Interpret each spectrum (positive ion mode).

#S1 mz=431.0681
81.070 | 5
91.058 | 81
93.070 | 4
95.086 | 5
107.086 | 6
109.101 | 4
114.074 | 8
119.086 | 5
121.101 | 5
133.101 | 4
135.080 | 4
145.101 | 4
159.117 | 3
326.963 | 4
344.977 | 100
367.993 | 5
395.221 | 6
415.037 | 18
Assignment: By mass alone: 107.086 C8H11+, 95.086 C7H11+. No formula scored well. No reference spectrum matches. RT 570 s.

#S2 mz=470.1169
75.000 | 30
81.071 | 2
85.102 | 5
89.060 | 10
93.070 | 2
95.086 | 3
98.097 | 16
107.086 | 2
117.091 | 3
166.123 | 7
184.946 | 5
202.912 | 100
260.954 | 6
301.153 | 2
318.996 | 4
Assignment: By mass alone: 166.123 C10H16NO+, 98.097 C6H12N+, 89.060 C4H9O2+. No formula scored well. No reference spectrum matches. RT 575 s.

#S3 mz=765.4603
81.070 | 2
83.086 | 2
84.082 | 1
105.928 | 2
131.070 | 4 [C6H11O3+]
139.976 | 2
141.943 | 2
265.123 | 2
455.802 | 2
621.418 | 55 [C30H62NaO11+]
643.805 | 2
656.365 | 2
693.439 | 45 [C33H66NaO13+ (C3H4O2 lost)]
763.943 | 2
765.462 | 100 [C36H70NaO15+ (precursor)]
Assignment: Ion C36H70NaO15+, likely [M+Na]+ of C36H70O15; structure open. This ion alone may not settle the call. Estimated probability 0.74. RT 584 s.

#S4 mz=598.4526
79.055 | 3
81.071 | 13 [C6H9+]
83.086 | 2
87.045 | 3
89.060 | 2
93.070 | 2
95.086 | 2
97.065 | 9 [C6H9O+]
99.081 | 32 [C6H11O+]
101.097 | 12 [C6H13O+]
115.076 | 39 [C6H11O2+]
117.091 | 12 [C6H13O2+]
119.086 | 3
157.122 | 100 [C9H17O2+]
175.133 | 7 [C9H19O3+]
215.165 | 5 [C12H23O3+]
233.175 | 2
447.349 | 2
Assignment: Ion C30H64NO10+, likely [M+NH4]+ of C30H60O10; structure open. Estimated probability 0.90. RT 614 s.
Candidates for C30H60O10 [M+NH4]+, with the chance of each: C=CCOCC(C)OCC(C)OCC(C)OCC(C)OCC(C)OCC(C)OCC(C)OCC(C)OCC(C)O (in silico) 0.16; C=CCOC(C)COC(C)COC(C)COC(C)COC(C)COC(C)COC(C)COC(C)COC(C)CO (in silico) 0.04; 1,5,9,13,17,21,25,29,33,37-decaoxacyclotetracontane, C1COCCCOCCCOCCCOCCCOCCCOCCCOCCCOCCCOCCCOC1 0.03; not listed 0.77

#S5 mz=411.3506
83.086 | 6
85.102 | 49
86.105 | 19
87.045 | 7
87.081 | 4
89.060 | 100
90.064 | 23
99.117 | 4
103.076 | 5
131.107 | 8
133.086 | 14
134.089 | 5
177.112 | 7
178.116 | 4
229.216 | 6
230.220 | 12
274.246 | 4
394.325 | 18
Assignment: [M+NH4]+ of C21H44O6; a weak lead is 2-[2-[2-[2-(2-undecoxyethoxy)ethoxy]ethoxy]ethoxy]ethanol, CCCCCCCCCCCOCCOCCOCCOCCOCCO or something close to it. What was isolated is the M+1 isotope of that ion. Estimated probability 0.60. RT 634 s.

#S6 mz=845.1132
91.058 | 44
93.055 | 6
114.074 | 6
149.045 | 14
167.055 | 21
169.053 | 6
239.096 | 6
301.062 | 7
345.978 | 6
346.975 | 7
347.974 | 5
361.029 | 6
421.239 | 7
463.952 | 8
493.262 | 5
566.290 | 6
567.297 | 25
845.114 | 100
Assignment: By mass alone: 149.045 C5H9O5+, 93.055 C3H9O3+. No formula scored well. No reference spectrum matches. RT 670 s.

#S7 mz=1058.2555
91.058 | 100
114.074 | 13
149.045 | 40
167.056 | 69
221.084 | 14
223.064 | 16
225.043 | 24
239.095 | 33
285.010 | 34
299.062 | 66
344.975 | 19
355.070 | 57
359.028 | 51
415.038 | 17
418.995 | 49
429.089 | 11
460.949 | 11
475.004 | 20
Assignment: Likely siloxane background ion. Estimated probability 0.95. RT 698 s.

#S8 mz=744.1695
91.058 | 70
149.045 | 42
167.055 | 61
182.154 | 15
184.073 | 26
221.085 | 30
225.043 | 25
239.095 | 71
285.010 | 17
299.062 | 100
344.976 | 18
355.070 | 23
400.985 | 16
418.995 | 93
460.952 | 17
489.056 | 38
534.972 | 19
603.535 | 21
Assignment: By mass alone: 149.045 C5H9O5+. No formula scored well. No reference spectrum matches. RT 701 s.

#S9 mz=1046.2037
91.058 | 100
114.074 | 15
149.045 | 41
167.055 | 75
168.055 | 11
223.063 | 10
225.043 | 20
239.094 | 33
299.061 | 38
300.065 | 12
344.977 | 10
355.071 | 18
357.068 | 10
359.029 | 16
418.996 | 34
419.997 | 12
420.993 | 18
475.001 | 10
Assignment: Likely siloxane background ion. Estimated probability 0.95. RT 709 s.

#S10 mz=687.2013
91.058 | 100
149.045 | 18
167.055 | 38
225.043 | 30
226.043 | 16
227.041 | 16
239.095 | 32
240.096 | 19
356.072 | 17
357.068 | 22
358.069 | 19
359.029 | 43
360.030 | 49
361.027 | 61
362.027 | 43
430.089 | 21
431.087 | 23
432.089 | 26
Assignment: By mass alone: 149.045 C5H9O5+. No formula scored well. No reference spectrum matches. RT 712 s.

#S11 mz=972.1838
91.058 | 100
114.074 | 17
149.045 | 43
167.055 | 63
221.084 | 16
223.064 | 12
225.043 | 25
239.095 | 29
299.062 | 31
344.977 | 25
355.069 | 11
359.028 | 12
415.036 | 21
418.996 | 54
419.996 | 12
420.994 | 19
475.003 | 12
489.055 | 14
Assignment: Likely siloxane background ion. Estimated probability 0.95. RT 715 s.

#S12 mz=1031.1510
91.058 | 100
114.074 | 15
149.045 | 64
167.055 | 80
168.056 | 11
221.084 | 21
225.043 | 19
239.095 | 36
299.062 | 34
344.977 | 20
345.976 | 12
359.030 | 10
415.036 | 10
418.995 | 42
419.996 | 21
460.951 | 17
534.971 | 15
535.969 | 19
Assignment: By mass alone: 168.056 C10H6N3+, 149.045 C5H9O5+. No formula scored well. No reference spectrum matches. RT 715 s.

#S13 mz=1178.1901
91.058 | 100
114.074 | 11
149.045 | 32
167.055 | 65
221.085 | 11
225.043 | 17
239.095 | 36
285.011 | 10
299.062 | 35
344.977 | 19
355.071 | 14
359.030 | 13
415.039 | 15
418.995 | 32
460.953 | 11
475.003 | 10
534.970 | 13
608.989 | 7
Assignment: Likely siloxane background ion. Estimated probability 0.95. RT 717 s.

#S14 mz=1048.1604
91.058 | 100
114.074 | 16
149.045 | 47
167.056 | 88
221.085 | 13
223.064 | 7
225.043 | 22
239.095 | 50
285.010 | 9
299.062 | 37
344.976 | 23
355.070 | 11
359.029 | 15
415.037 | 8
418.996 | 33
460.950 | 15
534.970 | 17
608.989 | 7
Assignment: Likely siloxane background ion. Estimated probability 0.95. RT 724 s.

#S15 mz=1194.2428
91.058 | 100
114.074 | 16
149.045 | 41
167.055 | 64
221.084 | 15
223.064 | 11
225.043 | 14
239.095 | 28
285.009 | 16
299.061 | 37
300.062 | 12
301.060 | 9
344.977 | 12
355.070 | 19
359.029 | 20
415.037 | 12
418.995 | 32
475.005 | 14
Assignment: Likely siloxane background ion. Estimated probability 0.95. RT 732 s.

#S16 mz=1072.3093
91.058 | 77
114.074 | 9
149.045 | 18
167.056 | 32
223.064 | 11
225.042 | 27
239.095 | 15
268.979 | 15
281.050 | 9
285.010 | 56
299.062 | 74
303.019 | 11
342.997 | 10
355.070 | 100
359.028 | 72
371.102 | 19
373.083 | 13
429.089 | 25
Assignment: Likely siloxane background ion. Estimated probability 0.95. RT 752 s.

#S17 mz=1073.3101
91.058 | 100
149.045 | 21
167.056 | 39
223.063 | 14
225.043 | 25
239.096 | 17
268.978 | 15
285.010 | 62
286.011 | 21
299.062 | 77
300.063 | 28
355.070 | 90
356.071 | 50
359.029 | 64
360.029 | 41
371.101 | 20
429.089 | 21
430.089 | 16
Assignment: Likely siloxane background ion. Estimated probability 0.95. RT 762 s.

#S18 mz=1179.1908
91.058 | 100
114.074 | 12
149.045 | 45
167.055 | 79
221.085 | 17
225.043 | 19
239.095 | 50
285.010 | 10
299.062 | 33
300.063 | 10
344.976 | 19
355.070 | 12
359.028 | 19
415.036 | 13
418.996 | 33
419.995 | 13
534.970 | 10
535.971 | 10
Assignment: Likely siloxane background ion. Estimated probability 0.95. RT 766 s.

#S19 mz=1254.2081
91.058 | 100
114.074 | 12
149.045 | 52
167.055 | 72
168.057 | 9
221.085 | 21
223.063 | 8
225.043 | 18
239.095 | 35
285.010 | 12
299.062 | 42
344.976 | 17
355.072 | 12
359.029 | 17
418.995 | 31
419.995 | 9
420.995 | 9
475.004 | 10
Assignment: Likely siloxane background ion. Estimated probability 0.95. RT 769 s.

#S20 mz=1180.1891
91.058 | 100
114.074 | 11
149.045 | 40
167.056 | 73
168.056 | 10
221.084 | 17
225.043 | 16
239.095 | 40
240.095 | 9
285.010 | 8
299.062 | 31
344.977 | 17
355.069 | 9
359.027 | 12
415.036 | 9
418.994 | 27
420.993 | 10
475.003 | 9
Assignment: Likely siloxane background ion. Estimated probability 0.95. RT 770 s.

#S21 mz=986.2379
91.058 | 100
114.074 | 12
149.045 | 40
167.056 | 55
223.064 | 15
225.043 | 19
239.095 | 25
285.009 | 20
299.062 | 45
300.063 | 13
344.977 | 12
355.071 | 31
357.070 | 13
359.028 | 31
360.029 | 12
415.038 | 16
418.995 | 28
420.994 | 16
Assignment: Likely siloxane background ion. Estimated probability 0.95. RT 771 s.

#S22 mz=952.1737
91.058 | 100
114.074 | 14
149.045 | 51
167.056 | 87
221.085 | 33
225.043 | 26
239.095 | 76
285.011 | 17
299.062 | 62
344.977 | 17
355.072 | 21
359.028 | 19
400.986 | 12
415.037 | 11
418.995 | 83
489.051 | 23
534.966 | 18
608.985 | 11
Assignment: Likely siloxane background ion. Estimated probability 0.95. RT 778 s.

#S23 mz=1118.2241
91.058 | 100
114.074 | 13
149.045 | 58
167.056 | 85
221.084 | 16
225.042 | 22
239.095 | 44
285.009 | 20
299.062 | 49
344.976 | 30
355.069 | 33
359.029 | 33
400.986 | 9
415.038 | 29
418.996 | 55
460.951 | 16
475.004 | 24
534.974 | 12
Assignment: Likely siloxane background ion. Estimated probability 0.95. RT 779 s.

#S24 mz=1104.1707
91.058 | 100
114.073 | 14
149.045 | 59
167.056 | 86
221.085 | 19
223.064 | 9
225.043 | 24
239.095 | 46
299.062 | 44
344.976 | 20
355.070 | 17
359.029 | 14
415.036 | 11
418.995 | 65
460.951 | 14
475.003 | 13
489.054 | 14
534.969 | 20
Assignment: Likely siloxane background ion. Estimated probability 0.95. RT 779 s.

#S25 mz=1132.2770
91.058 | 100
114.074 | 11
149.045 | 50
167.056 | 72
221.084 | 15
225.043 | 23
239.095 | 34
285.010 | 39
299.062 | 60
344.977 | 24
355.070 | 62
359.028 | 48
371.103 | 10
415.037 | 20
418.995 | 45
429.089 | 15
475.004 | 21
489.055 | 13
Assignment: Likely siloxane background ion. Estimated probability 0.95. RT 782 s.

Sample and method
Source given for the study: environmental samples
Acquired on: Q Exactive
Preparation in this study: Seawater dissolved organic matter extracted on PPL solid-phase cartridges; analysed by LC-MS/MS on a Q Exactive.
Setting: coastal survey (SMART)
Extract: PPL solid phase extraction
Material: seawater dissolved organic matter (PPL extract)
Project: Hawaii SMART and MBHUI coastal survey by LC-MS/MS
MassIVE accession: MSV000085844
